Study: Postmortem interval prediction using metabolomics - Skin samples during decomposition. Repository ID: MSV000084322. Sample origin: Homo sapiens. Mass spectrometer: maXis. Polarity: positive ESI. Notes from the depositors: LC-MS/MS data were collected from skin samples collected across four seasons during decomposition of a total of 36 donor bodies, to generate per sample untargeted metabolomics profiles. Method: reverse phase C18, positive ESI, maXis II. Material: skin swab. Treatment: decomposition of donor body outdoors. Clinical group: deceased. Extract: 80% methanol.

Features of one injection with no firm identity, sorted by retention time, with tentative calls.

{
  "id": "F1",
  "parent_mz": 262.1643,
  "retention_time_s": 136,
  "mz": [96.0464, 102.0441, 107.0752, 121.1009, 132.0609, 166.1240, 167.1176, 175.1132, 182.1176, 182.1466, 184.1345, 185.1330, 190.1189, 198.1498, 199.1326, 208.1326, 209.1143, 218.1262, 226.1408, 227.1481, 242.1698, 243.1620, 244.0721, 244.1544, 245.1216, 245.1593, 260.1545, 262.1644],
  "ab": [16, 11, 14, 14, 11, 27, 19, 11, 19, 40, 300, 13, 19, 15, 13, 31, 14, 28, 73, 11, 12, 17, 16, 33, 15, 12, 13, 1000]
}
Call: Best ion formula, uncertain: C12H24NO5+.
Assigned peaks: 262.1644 precursor; 244.1544 C12H22NO4+ loss of H2O; 208.1326 C12H18NO2+ loss of 3 H2O; 199.1326 C11H19O3+ loss of CH5NO2; 198.1498 C11H20NO2+ loss of CH2O2 + H2O; 184.1345 C10H18NO2+ loss of C2H6O3; 182.1176 C10H16NO2+ loss of C2H8O3; 166.1240 C10H16NO+ loss of C2H8O4; 121.1009 C9H13+
Chance of each structure for C12H23NO5 [M+H]+: 0.10 CC(=O)NC(=C(O)C(O)CCO)C(O)C(C)(C)C; 0.05 CC(=O)NC1C(O)C(O)C(CO)OC1C(C)(C)C; 0.03 CC(=O)NC1C(O)OC(CO)C(C(C)(C)C)C1O; 0.82 not listed

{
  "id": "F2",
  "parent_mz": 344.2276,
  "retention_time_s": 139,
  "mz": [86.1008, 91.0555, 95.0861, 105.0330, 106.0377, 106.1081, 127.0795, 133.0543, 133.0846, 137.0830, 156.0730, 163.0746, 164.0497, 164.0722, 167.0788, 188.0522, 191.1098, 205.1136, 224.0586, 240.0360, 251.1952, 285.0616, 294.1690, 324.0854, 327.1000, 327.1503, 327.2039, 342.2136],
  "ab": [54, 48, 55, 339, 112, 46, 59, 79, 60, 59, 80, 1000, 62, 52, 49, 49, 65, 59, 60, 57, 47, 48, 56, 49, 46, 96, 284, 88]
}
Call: [M+NH4]+ of C14H30O8, probably heptaethylene glycol, OCCOCCOCCOCCOCCOCCOCCO. This scan alone may not settle the call.
Assigned peaks: 327.2039 C14H31O8+ loss of NH3; 164.0722 C9H10NO2+; 163.0746 C10H11O2+; 133.0846 C6H13O3+ (piece *CCOCCOCCO); 105.0330 C7H5O+; 95.0861 C7H11+; 91.0555 C7H7+
Chance of each structure for C14H30O8 [M+NH4]+: 0.86 heptaethylene glycol, OCCOCCOCCOCCOCCOCCOCCO; 0.14 not listed

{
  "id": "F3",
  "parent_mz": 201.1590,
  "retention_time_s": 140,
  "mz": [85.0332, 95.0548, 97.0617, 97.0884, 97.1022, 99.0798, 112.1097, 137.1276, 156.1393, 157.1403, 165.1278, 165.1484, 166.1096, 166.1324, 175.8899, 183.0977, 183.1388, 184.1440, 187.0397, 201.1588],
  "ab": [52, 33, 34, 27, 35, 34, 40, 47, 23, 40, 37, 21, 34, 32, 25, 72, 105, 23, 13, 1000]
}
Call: Losses from the precursor: CH3NO to 156.1393. Low-mass fragments fit 97.1022 C7H13+.
